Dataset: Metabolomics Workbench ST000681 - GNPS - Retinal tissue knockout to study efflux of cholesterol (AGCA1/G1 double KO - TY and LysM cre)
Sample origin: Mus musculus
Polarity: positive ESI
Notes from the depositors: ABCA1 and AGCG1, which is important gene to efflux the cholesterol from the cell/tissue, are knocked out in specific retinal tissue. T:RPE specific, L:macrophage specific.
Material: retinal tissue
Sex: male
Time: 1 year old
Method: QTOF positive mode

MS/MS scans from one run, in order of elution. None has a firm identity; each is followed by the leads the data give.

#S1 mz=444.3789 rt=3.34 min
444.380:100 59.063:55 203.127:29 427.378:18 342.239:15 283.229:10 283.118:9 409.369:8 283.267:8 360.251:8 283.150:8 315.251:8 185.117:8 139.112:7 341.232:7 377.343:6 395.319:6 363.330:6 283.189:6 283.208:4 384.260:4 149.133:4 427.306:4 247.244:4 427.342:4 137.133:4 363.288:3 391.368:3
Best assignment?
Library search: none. No confident formula. By mass alone: 149.133 C11H17+, 137.133 C10H17+.

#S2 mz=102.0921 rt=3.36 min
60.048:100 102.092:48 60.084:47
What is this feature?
Best ion formula, uncertain: C5H12NO+. Some main peaks are unassigned, so the spectrum may be mixed.

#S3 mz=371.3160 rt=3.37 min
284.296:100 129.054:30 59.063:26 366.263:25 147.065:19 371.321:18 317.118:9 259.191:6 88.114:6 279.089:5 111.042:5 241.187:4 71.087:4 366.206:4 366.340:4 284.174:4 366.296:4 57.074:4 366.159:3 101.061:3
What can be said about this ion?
Ion C22H43O4+, likely [M+H]+ of C22H42O4; structure open. Some main peaks are unassigned, so the spectrum may be mixed.

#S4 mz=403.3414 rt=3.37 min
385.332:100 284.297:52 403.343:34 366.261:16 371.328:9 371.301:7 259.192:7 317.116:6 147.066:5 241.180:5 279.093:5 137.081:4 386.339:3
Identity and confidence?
Ion C23H47O5+, likely [M+H]+ of C23H46O5; structure open. Likely class: Fatty Acyls. This scan alone may not settle the call. Estimated probability 0.90.
Peaks: 147.066 C6H11O4+; 259.192 C14H27O4+; 385.332 C23H45O4+ (loss of H2O); 403.343 C23H47O5+ precursor
Structure candidates for C23H46O5 [M+H]+, most likely first: [3-hydroxy-2,2-bis(hydroxymethyl)propyl] octadecanoate, CCCCCCCCCCCCCCCCCC(=O)OCC(CO)(CO)CO 13%; CC(CCC(C(=O)OCC(CO)(CO)CO)C(C)CC(C)(C)C)CC(C)(C)C 3%; not listed 84%

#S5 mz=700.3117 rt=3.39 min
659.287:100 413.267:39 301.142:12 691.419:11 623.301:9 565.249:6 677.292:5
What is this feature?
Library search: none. Tentative formulas, best first: C40H46NO10+, score 0.10.

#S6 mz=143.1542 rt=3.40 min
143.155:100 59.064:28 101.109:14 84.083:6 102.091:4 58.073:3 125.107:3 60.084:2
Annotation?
Best ion formula, uncertain: C8H19N2+. This spectrum alone may not be enough to confirm it.

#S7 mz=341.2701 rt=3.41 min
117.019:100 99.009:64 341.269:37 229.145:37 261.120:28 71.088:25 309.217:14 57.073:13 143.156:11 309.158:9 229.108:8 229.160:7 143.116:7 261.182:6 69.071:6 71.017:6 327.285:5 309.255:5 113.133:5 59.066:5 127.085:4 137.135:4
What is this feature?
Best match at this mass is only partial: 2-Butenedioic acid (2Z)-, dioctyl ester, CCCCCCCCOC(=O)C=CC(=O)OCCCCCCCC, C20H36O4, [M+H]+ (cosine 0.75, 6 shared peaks). Tentative formulas, best first: C20H37O4+, score 0.18. By mass alone: 99.009 C4H3O3+, 69.071 C5H9+.

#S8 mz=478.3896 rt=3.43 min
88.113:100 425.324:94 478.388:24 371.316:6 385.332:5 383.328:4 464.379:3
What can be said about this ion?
Best ion formula, uncertain: C29H52NO4+. This scan alone may not settle the call. Estimated probability 0.70.
Peaks: 88.113 C5H14N+; 371.316 C22H43O4+; 385.332 C23H45O4+ (loss of C6H7N); 478.388 C29H52NO4+ precursor

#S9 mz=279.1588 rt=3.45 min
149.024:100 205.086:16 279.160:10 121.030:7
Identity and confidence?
Tentatively Dibutyl phthalate, CCCCOC(=O)c1ccccc1C(=O)OCCCC or a related isomer (C16H22O4, [M+H]+). Likely class: Benzene and substituted derivatives. Estimated probability 0.52.
Peaks: 121.030 C7H5O2+; 149.024 C8H5O3+; 205.086 C12H13O3+ (loss of C4H10O); 279.160 C16H23O4+ precursor
Structure candidates for C16H22O4 [M+H]+, most likely first: Dibutyl phthalate, CCCCOC(=O)c1ccccc1C(=O)OCCCC 36%; Butyl isobutyl phthalate, CCCCOC(=O)c1ccccc1C(=O)OCC(C)C 9%; Octyl hydrogen phthalate, CCCCCCCCOC(=O)c1ccccc1C(=O)O 9%; Diisobutyl phthalate, CC(C)COC(=O)c1ccccc1C(=O)OCC(C)C 5%; not listed 41%

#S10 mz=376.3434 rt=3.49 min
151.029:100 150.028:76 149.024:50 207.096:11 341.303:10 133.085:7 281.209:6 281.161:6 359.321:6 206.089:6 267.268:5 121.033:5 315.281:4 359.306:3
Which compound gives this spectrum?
Best ion formula, uncertain: C21H46NO4+. This scan alone may not settle the call. Some main peaks are unassigned, so the spectrum may be mixed.

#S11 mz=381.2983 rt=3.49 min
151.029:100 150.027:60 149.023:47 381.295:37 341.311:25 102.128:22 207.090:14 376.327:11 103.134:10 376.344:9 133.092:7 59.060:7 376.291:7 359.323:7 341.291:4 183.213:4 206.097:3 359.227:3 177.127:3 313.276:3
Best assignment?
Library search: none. No confident formula. By mass alone: 102.128 C6H16N+, 59.060 C2H7N2+.

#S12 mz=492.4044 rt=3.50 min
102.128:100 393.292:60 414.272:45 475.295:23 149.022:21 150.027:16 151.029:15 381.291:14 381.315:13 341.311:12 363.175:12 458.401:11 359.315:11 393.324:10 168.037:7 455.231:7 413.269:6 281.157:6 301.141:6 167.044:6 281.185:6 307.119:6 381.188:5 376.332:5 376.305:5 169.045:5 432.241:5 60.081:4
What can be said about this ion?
Best ion formula, uncertain: C30H54NO4+. This scan alone may not settle the call. Some main peaks are unassigned, so the spectrum may be mixed.

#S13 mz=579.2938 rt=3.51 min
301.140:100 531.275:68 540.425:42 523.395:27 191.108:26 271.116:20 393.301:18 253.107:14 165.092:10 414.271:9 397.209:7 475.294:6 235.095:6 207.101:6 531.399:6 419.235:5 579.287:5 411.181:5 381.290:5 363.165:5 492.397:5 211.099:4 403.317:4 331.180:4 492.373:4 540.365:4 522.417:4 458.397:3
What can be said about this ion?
Ion formula C32H44NaO8+; adduct and structure open. This scan alone may not settle the call. Estimated probability 0.94.
Peaks: 165.092 C10H13O2+; 191.108 C12H15O2+; 235.095 C11H16NaO4+; 271.116 C11H20NaO6+; 301.140 C16H22NaO4+; 531.275 C31H40NaO6+ (loss of CH4O2)

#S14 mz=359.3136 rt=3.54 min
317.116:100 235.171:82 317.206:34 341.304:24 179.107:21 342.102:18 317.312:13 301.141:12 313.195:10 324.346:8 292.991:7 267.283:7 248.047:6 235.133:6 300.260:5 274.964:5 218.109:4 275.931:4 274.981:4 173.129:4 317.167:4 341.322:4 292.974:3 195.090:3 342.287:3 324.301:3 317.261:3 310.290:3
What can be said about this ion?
Best ion formula, uncertain: C21H43O4+. This scan alone may not settle the call.

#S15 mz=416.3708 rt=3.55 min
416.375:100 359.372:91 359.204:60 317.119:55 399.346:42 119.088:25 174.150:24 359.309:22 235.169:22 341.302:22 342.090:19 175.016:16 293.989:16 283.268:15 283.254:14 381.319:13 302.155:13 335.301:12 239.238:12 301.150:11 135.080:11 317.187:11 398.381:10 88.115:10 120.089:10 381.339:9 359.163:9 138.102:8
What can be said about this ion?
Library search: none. No confident formula. Mass differences fit NH3 to 399.346.

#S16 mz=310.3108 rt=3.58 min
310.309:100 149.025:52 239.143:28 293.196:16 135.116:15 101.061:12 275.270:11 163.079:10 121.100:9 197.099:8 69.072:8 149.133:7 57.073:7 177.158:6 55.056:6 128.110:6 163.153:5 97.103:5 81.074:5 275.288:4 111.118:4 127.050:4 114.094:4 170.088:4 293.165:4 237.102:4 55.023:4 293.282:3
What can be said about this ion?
Best ion formula, uncertain: C20H40NO+. This ion alone may not settle the call.

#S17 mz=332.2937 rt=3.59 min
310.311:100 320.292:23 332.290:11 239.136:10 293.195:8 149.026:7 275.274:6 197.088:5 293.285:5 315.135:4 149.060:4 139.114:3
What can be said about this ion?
Best ion formula, uncertain: C20H39NNaO+. Some main peaks are unassigned, so the spectrum may be mixed.

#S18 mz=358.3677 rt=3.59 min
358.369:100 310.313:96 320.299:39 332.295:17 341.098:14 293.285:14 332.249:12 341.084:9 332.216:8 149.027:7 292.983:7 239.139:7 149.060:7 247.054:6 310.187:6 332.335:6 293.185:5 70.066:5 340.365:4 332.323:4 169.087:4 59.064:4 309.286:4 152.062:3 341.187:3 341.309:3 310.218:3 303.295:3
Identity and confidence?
Best ion formula, uncertain: C22H48NO2+. Estimated probability 0.58.
Peaks: 310.313 C20H40NO+ (loss of C2H8O); 358.369 C22H48NO2+ precursor

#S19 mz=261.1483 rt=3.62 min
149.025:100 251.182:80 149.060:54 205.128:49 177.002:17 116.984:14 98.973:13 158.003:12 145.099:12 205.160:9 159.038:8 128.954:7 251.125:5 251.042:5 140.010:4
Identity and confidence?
Best ion formula, uncertain: C16H21O3+.
